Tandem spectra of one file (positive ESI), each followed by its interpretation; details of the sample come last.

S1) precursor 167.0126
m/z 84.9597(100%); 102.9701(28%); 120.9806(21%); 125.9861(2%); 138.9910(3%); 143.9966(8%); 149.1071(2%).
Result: Likely inorganic or metal-containing ion. tR 1.5 min.

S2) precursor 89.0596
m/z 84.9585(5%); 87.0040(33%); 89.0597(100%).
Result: Best ion formula, uncertain: C4H9O2+. This scan alone may not settle the call. tR 1.5 min.

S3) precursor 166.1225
m/z 96.0442(37%) (C5H6NO+ (loss of C5H10)); 117.0907(3%); 120.0807(3%) (C8H10N+ (loss of C2H6O)); 124.0754(1%); 131.1066(2%); 138.0547(4%); 138.0908(1%); 142.9666(1%); 148.0753(4%); 149.1170(4%); 166.1224(100%) (C10H16NO+ (precursor)).
Result: Best ion formula, uncertain: C10H16NO+. tR 1.5 min.

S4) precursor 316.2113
m/z 81.0699(5%) (C6H9+); 84.0807(8%) (C5H10N+); 85.0649(6%) (C5H9O+); 86.0963(8%) (C5H12N+); 99.0439(4%) (C5H7O2+); 102.0911(10%) (C5H12NO+); 115.0386(7%) (C5H7O3+); 116.0703(14%) (C5H10NO2+); 116.1068(40%) (C6H14NO+); 123.1166(19%) (C9H15+ (loss of C7H15NO5)); 159.0651(24%) (C7H11O4+ (loss of C9H19NO)); 173.1281(10%); 176.0913(18%) (C7H14NO4+ (loss of C9H16O)); 216.1228(85%) (C10H18NO4+ (loss of C6H12O)); 316.2112(100%) (C16H30NO5+ (precursor)).
Result: [M+H]+ of C16H29NO5; best candidate, uncertain: COC(=O)CCC(=O)OCCN1C(C)(C)CC(O)CC1(C)C. tR 1.5 min.
Candidates for C16H29NO5 [M+H]+, with the chance of each: 0.67 COC(=O)CCC(=O)OCCN1C(C)(C)CC(O)CC1(C)C; 0.07 C=C(CC(=O)OC)OOCCN1C(C)(C)CC(O)CC1(C)C; 0.03 COC(=O)CCC(=O)OCCN1C(C)(C)CCC(O)C1(C)C; 0.23 something else

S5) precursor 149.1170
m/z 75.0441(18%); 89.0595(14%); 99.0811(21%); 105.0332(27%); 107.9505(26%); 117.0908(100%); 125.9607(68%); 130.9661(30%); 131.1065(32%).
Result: Precursor loses H2O to 131.1065, CH4O to 117.0908. Fragments with one fitting formula: 89.0595 C4H9O2+, 75.0441 C3H7O2+. No formula scored well. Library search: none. tR 1.5 min.

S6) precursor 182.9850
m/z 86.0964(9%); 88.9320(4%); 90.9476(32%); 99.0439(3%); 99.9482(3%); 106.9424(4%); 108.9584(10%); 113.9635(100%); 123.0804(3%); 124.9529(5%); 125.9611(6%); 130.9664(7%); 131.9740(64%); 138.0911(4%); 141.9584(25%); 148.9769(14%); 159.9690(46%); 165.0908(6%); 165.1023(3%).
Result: Likely iron adduct ion: FeC5H7N2O2+. tR 1.5 min.

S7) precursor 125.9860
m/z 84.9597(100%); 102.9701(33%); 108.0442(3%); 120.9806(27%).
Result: Likely calcium adduct ion: CaC3H4NO2+. tR 1.5 min.

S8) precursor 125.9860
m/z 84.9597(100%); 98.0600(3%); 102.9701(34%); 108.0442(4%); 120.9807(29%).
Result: Likely calcium adduct ion: CaC3H4NO2+. tR 1.6 min.

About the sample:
Species: Homo sapiens
MS platform: Q Exactive
Clinical group: no disease reported
Material: tooth powder
Extract: methanol-water (1:1)
Method: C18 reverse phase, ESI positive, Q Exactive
Data set: phase2 1000 teeth
Repository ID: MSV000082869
